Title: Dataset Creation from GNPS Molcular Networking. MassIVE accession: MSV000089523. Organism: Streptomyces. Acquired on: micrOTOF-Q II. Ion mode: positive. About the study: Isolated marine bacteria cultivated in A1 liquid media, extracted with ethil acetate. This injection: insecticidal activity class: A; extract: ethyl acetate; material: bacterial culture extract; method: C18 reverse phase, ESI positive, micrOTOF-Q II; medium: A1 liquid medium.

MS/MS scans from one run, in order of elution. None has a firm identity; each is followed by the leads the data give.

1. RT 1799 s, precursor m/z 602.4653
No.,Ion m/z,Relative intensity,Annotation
1,105.070,9,C8H9+
2,111.043,9,C6H7O2+
3,117.087,8,
4,121.061,14,
5,133.082,11,
6,267.155,12,C15H23O4+
7,291.233,8,C19H31O2+
8,293.170,15,C17H25O4+
9,301.272,12,C18H37O3+
10,305.245,97,C20H33O2+
11,306.247,23,
12,309.184,8,C21H25O2+
13,311.186,79,C17H27O5+
14,312.197,19,
15,313.268,8,
16,325.199,9,C18H29O5+
17,335.260,14,
18,345.278,26,
19,349.275,10,
20,353.211,8,
21,372.228,12,
22,373.225,9,
23,415.241,15,
24,441.317,26,C25H45O6+
25,451.343,57,
26,452.341,25,
27,509.381,13,C30H53O6+ loss of C3H11NO2
28,510.376,8,
29,582.462,24,
30,583.443,73,
31,584.442,25,
32,585.430,100,C33H61O8+ loss of NH3
33,586.438,31,
34,587.443,20,
35,599.480,19,
36,600.465,58,
Annotation?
Best ion formula, uncertain: C33H64NO8+.

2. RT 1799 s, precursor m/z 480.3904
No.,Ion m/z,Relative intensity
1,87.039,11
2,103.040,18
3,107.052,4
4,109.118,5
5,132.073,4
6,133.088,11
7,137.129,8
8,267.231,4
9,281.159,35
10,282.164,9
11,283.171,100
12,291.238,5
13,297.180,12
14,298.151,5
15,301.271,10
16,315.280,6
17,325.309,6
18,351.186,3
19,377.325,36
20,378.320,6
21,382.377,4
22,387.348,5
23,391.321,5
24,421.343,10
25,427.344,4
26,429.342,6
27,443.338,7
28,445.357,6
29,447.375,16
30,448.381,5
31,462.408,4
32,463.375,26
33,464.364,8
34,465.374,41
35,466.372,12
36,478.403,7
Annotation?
Ranked ion formulas (unconfirmed): C25H54NO7+, score 0.23.

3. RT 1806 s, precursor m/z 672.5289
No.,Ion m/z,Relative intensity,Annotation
1,101.055,2,
2,117.094,1,
3,133.081,3,
4,283.174,1,
5,285.278,7,C18H37O2+
6,286.287,2,
7,309.189,2,
8,327.202,1,
9,329.301,7,C20H41O3+
10,330.302,2,
11,351.193,1,
12,353.216,3,C16H33O8+
13,371.227,1,
14,373.329,1,
15,415.254,2,C18H39O10+
16,435.363,1,
17,441.268,1,
18,459.281,8,C20H43O11+
19,460.281,1,
20,567.442,2,
21,611.475,2,
22,653.458,1,
23,655.496,48,C34H71O11+ loss of NH3
24,656.499,20,
25,657.497,4,
26,669.409,1,
27,670.501,6,
28,672.520,100,C34H74NO11+ (precursor)
Annotation?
[M+NH4]+ of C34H70O11; a weak lead is CCCCCCCCCCCCCCOCCOCCOCCOCCOCCOCCOCCOCCOCCOCCO or something close to it.
Ranked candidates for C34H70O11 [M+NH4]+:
- CCCCCCCCCCCCCCOCCOCCOCCOCCOCCOCCOCCOCCOCCOCCO, p=0.52
- not listed, p=0.48

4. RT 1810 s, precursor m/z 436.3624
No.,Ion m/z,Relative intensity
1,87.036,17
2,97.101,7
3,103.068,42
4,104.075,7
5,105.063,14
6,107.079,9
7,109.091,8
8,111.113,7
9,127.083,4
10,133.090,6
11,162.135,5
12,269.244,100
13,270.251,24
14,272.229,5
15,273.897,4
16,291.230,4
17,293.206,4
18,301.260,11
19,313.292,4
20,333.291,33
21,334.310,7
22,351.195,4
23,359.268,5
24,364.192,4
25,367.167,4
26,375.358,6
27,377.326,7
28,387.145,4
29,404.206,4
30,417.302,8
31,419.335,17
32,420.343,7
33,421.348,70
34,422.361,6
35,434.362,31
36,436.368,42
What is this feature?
Mass differences fit NH3 to 419.335. Small ions: 97.101 C7H13+.

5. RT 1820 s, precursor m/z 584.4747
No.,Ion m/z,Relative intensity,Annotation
1,133.084,11,C6H13O3+
2,283.172,4,
3,285.277,20,C18H37O2+
4,286.281,4,
5,309.188,2,
6,327.200,5,C14H31O8+
7,329.303,18,
8,330.307,5,
9,353.222,2,
10,371.226,30,C16H35O9+
11,372.230,7,
12,435.365,3,
13,479.391,5,C26H55O7+
14,523.416,5,C28H59O8+ loss of C2H7NO
15,524.422,2,
16,567.444,100,C30H63O9+ loss of NH3
17,568.447,35,
18,569.448,8,
19,584.471,49,C30H66NO9+ (precursor)
Which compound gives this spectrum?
[M+NH4]+ of C30H62O9; a weak lead is CCCCCCCCCCCCCCOCCOCCOCCOCCOCCOCCOCCOCCO or something close to it.
Ranked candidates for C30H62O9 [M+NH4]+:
- CCCCCCCCCCCCCCOCCOCCOCCOCCOCCOCCOCCOCCO, p=0.56
- not listed, p=0.44

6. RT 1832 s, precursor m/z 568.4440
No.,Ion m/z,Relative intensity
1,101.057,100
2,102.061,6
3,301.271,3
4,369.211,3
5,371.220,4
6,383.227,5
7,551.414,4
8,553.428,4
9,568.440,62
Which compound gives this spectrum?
Ranked ion formulas (unconfirmed): C35H58N3O3+, score 0.14.

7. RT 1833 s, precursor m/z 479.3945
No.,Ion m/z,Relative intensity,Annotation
1,87.039,23,
2,91.050,12,
3,99.038,17,
4,105.063,6,
5,107.082,9,
6,109.096,9,
7,123.113,7,
8,133.081,16,
9,280.127,6,
10,281.158,100,C12H25O7+
11,282.166,12,
12,283.174,97,C12H27O7+
13,285.302,8,
14,292.222,7,
15,333.267,7,
16,351.256,8,
17,363.299,10,
18,377.321,21,C21H45O5+
19,378.322,15,
20,389.335,6,
21,409.351,8,
22,421.349,12,C23H49O6+ loss of C3H6O
23,425.369,12,
24,428.364,9,
25,435.404,9,
26,439.148,11,
27,441.379,9,
28,443.340,8,
29,446.384,13,
30,447.386,15,
31,459.319,7,
32,461.323,7,
33,462.397,7,
34,463.374,37,
35,465.375,34,C25H53O7+ loss of CH2
36,477.348,16,
What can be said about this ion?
Best ion formula, uncertain: C26H55O7+. This ion alone may not settle the call.

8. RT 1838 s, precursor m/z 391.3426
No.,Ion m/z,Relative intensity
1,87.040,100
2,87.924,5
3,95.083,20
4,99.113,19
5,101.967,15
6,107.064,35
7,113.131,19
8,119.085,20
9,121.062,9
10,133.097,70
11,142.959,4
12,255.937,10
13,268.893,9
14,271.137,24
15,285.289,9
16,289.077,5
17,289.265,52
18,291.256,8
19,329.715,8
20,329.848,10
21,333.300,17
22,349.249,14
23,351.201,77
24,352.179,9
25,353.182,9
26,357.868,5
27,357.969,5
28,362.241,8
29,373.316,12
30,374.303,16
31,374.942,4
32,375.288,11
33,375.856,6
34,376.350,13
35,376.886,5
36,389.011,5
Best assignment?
Ion formula C22H47O5+; adduct and structure open. This ion alone may not settle the call. Much of the strong signal is not assigned to this ion.

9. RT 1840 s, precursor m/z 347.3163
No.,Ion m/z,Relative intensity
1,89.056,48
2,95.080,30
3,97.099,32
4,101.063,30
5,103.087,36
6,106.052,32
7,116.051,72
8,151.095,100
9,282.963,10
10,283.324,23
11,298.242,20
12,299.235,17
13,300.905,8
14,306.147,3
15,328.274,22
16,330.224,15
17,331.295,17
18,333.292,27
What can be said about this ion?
Small ions: 103.087 C4H11N2O+, 97.099 C7H13+.

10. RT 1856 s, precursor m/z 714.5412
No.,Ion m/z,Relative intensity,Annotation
1,101.056,5,
2,115.073,34,C6H11O2+
3,116.077,3,
4,117.086,1,
5,283.262,5,C18H35O2+
6,284.260,2,C17H34NO2+
7,301.287,1,
8,459.274,1,
9,675.259,1,
10,695.530,1,
11,697.508,4,C36H73O12+ loss of NH3
12,698.509,2,C35H72NO12+ loss of CH4
13,711.545,1,
14,712.539,4,
15,714.532,100,C36H76NO12+ (precursor)
Identity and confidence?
[M+NH4]+ of C36H72O12; a weak lead is CCCCCCCCCCCCCCCC(=O)OCCOCCOCCOCCOCCOCCOCCOCCOCCOCCO or something close to it. This scan alone may not settle the call.
Ranked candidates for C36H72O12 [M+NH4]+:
- CCCCCCCCCCCCCCCC(=O)OCCOCCOCCOCCOCCOCCOCCOCCOCCOCCO, p=0.53
- not listed, p=0.47

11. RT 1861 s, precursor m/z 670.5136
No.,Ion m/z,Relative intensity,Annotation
1,101.056,8,
2,102.059,1,
3,115.074,34,C6H11O2+
4,116.078,2,
5,119.081,1,
6,283.262,26,C18H35O2+
7,284.267,5,
8,301.273,2,C18H37O3+
9,309.198,1,
10,329.207,1,
11,415.281,1,
12,415.338,1,
13,459.286,1,
14,471.285,1,
15,512.428,1,
16,651.490,1,
17,652.512,1,
18,653.276,3,
19,653.480,10,C34H69O11+ loss of NH3
20,654.287,1,
21,654.484,3,
22,655.486,1,
23,668.518,4,
24,670.507,100,C34H72NO11+ (precursor)
What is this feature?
[M+NH4]+ of C34H68O11; a weak lead is CCCCCCCCCCCCCCCC(=O)OCCOCCOCCOCCOCCOCCOCCOCCOCCO or something close to it. Likely class: Fatty Acyls. This scan alone may not settle the call.
Ranked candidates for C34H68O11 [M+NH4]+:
- CCCCCCCCCCCCCCCC(=O)OCCOCCOCCOCCOCCOCCOCCOCCOCCO, p=0.59
- not listed, p=0.41

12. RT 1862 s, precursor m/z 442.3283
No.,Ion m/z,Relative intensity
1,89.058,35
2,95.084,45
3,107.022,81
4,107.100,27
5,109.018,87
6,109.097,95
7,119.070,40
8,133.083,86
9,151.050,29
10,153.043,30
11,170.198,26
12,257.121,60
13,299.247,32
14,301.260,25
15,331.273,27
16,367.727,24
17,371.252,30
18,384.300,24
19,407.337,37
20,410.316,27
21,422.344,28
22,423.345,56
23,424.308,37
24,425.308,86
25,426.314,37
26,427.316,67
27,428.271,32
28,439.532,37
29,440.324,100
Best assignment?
Best ion formula, uncertain: C23H44N3O5+. This spectrum alone may not be enough to confirm it.

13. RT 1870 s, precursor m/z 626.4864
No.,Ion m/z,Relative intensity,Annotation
1,101.055,7,
2,115.074,51,C6H11O2+
3,116.081,4,
4,133.085,2,
5,283.262,82,C18H35O2+
6,284.264,15,
7,301.276,2,
8,315.196,5,C20H27O3+
9,327.280,2,
10,337.172,2,
11,371.224,2,
12,415.335,2,
13,441.267,3,
14,607.465,2,
15,609.456,17,C32H65O10+ loss of NH3
16,610.460,8,
17,611.468,2,
18,626.481,100,C32H68NO10+ (precursor)
Annotation?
[M+NH4]+ of C32H64O10; a weak lead is CCCCCCCCCCCCCCCC(=O)OCCOCCOCCOCCOCCOCCOCCOCCO or something close to it.
Ranked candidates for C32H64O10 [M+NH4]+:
- CCCCCCCCCCCCCCCC(=O)OCCOCCOCCOCCOCCOCCOCCOCCO, p=0.70
- not listed, p=0.30

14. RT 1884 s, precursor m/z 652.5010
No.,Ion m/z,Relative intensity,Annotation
1,309.276,100,C20H37O2+
2,310.281,23,
3,311.282,3,
4,315.194,3,
5,329.212,7,C21H29O3+
6,353.303,2,
7,441.352,2,
8,635.468,20,C34H67O10+ loss of NH3
9,636.467,10,C33H66NO10+ loss of CH4
10,637.467,2,
11,650.490,5,
12,652.496,23,C34H70NO10+ (precursor)
What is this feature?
[M+NH4]+ of C34H66O10; a weak lead is CCCCCCCCC=CCCCCCCCC(=O)OCCOCCOCCOCCOCCOCCOCCOCCO or something close to it.
Ranked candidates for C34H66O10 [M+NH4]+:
- CCCCCCCCC=CCCCCCCCC(=O)OCCOCCOCCOCCOCCOCCOCCOCCO, p=0.59
- not listed, p=0.41

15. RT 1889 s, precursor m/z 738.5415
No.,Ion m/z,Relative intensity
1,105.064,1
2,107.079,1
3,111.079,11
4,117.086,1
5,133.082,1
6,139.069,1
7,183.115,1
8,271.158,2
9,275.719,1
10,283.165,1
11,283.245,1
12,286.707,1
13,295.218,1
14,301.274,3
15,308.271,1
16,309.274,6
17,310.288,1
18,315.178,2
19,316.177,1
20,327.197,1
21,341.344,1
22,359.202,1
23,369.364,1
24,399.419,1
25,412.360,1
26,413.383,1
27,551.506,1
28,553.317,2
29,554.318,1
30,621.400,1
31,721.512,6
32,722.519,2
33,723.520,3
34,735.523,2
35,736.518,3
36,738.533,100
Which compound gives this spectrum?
Mass differences fit NH3 to 721.512. Small ions: 107.079 C3H11N2O2+, 105.064 C3H9N2O2+. Ranked ion formulas (unconfirmed): C44H72N3O6+, score 0.12.

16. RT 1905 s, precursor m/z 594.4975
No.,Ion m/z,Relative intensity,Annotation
1,109.101,14,C8H13+
2,115.075,90,C6H11O2+
3,116.069,5,
4,145.121,100,C8H17O2+
5,146.138,5,
6,281.224,4,C21H29+
7,283.170,8,
8,289.234,19,C16H33O4+
9,299.244,5,
10,310.193,4,
11,315.291,10,
12,338.199,4,
13,361.298,10,
14,377.322,5,C21H45O5+
15,391.266,6,
16,397.237,17,
17,398.234,5,
18,409.286,5,
19,415.242,4,
20,421.331,10,
21,433.345,6,
22,451.380,5,
23,452.359,8,C23H50NO7+
24,513.460,6,
25,541.453,7,
26,542.405,4,
27,543.415,4,
28,559.460,16,C32H63O7+ loss of H2O + NH3
29,561.449,7,
30,577.463,13,C32H65O8+ loss of NH3
31,579.477,16,
32,580.497,8,
33,581.476,9,
34,591.369,7,
35,592.467,8,
36,592.593,13,
Identity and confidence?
Likely formula C32H64O8 ([M+NH4]+, ion C32H68NO8+). This scan alone may not settle the call.
Ranked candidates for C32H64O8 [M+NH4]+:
- 1,6,11,16,21,26,31,36-octaoxacyclotetracontane, C1CCOCCCCOCCCCOCCCCOCCCCOCCCCOCCCCOCCCCOC1, p=0.34
- not listed, p=0.66
